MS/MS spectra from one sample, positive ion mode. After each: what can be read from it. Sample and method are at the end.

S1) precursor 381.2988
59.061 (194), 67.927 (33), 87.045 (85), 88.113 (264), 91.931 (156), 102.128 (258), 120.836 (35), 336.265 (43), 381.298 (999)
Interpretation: Best ion formula, uncertain: C21H42NaO4+. A better scan would help confirm this. Eluted at 387 s.

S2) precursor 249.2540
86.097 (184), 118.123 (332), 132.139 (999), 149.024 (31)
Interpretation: Small ions: 132.139 C7H18NO+, 118.123 C6H16NO+. No confident formula. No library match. Eluted at 376 s.

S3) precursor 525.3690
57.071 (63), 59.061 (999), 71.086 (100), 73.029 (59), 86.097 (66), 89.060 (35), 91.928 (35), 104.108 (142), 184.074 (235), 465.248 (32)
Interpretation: Small ions: 104.108 C5H14NO+, 71.086 C5H11+, 59.061 C2H7N2+. Ranked ion formulas (unconfirmed): C32H49N2O4+ (78% of fragment height). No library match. Eluted at 391 s.

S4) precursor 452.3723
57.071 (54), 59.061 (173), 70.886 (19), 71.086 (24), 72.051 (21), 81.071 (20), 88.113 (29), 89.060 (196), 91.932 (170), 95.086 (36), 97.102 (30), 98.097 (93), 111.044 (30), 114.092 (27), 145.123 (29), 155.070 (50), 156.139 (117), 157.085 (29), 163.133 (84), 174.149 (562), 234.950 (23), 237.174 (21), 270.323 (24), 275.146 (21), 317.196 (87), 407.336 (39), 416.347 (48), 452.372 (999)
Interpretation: Likely formula C25H51NO4 ([M+Na]+, ion C25H51NNaO4+). Likely class: Fatty Acyls. Another ion of the same compound would help confirm this. Eluted at 375 s.

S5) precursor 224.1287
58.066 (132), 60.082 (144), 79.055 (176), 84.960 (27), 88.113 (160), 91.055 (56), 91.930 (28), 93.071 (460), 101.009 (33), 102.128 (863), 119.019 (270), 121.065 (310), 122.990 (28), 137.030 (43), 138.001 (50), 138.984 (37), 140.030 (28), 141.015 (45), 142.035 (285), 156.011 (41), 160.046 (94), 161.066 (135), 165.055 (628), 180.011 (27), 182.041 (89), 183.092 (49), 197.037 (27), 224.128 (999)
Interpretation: Losses from the precursor: C3H9N to 165.055. Assigned ions: 165.055 C9H9O3+, 121.065 C8H9O+, 93.071 C7H9+. Composition C12H18NO3+; not identified further. Eluted at 382 s.

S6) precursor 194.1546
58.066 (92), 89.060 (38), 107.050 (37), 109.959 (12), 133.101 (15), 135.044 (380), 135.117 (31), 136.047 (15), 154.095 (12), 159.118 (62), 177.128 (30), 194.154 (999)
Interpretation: Losses from the precursor: H2O + NH3 to 159.118. Assigned ions: 159.118 C12H15+, 135.117 C10H15+, 107.050 C7H7O+, 58.066 C3H8N+. Likely formula C12H19NO ([M+H]+, ion C12H20NO+). Eluted at 377 s.

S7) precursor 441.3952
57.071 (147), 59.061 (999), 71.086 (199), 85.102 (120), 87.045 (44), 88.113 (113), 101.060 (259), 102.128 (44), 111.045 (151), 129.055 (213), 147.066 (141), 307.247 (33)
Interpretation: Fragments: 147.066 C6H11O4+, 129.055 C6H9O3+, 111.045 C6H7O2+, 101.060 C5H9O2+, 71.086 C5H11+, 57.071 C4H9+. Likely formula C27H52O4 ([M+H]+, ion C27H53O4+). Likely class: Fatty Acyls. Eluted at 382 s.
Ranked candidates for C27H52O4 [M+H]+: 14% CCCCCCCCCCCCCOC(=O)CCCCC(=O)OCCCCCCCC (in silico) | 86% none of these

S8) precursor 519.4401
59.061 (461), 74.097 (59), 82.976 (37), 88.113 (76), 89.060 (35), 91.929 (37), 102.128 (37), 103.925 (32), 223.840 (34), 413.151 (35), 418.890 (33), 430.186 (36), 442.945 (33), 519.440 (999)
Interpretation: Composition C31H60NaO4+; not identified further. Another ion of the same compound would help confirm this. Eluted at 385 s.

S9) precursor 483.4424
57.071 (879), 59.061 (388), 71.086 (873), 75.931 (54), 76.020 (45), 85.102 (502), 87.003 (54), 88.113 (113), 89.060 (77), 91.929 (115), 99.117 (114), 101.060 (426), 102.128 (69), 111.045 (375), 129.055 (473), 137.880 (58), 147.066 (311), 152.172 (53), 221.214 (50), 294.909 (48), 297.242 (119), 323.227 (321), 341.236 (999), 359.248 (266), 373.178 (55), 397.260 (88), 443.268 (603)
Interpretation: Fragments: 71.086 C5H11+, 57.071 C4H9+. Likely formula C30H58O4 ([M+H]+, ion C30H59O4+). Likely class: Fatty Acyls. Eluted at 390 s.
Ranked candidates for C30H58O4 [M+H]+: 17% bis(10-methylundecyl) hexanedioate, CC(C)CCCCCCCCCOC(=O)CCCCC(=O)OCCCCCCCCCC(C)C | 15% didodecyl hexanedioate, CCCCCCCCCCCCOC(=O)CCCCC(=O)OCCCCCCCCCCCC | 5% bis(2-ethyldecyl) hexanedioate, CCCCCCCCC(CC)COC(=O)CCCCC(=O)OCC(CC)CCCCCCCC | 4% bis(2-butyloctyl) hexanedioate, CCCCCCC(CCCC)COC(=O)CCCCC(=O)OCC(CCCC)CCCCCC | 59% none of these

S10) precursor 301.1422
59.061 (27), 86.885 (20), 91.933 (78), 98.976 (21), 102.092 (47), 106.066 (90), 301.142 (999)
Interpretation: Small ions: 106.066 C7H8N+, 59.061 C2H7N2+. No confident formula. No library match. Eluted at 391 s.

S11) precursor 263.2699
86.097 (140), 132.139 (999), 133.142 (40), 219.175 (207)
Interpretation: Fragments: 132.139 C7H18NO+, 86.097 C5H12N+. Best ion formula, uncertain: C14H35N2O2+. Eluted at 386 s.

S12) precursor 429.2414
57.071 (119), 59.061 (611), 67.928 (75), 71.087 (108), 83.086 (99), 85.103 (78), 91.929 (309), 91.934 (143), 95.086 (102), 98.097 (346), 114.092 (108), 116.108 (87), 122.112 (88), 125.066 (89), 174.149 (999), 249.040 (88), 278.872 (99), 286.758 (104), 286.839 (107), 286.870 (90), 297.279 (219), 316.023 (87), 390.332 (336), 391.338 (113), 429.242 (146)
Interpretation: Small ions: 98.097 C6H12N+, 59.061 C2H7N2+, 57.071 C4H9+. No confident formula. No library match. Eluted at 381 s.

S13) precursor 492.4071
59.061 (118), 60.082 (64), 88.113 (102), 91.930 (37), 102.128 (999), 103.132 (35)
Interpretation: Peaks explained: 102.128 C6H16N+, 88.113 C5H14N+, 60.082 C3H10N+. Best ion formula, uncertain: C30H54NO4+. Eluted at 387 s.

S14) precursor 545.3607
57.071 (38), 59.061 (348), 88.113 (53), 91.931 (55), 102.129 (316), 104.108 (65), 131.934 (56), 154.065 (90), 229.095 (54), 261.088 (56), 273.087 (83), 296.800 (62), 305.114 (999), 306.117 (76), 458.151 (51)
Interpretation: Small ions: 104.108 C5H14NO+, 102.129 C6H16N+, 59.061 C2H7N2+. Ranked ion formulas (unconfirmed): C31H49N2O6+ (76% of fragment height). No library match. Eluted at 387 s.

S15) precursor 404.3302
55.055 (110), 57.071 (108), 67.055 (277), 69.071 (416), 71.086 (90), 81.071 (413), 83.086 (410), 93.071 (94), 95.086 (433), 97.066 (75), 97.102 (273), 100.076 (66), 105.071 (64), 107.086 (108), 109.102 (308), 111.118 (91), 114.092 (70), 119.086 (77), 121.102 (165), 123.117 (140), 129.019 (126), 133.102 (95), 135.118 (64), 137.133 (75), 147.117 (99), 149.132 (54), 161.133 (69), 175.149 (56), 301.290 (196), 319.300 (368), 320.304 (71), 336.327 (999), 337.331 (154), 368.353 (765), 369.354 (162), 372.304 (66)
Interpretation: Losses from the precursor: HCl to 368.353. Assigned ions: 368.353 C23H46NO2+, 336.327 C22H42NO+, 95.086 C7H11+. Best ion formula, uncertain: C23H47ClNO2+. Eluted at 378 s.

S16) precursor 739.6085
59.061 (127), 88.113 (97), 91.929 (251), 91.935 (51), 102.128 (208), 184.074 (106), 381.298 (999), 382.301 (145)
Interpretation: Best ion formula, uncertain: C42H84NaO8+. Eluted at 389 s.

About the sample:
Source: Homo sapiens
Instrument: Q-Exactive
Preparation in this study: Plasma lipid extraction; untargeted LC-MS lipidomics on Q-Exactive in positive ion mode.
Material: plasma
Clinical group: early-stage lung cancer
Method: positive mode LC-MS, Q-Exactive
Study: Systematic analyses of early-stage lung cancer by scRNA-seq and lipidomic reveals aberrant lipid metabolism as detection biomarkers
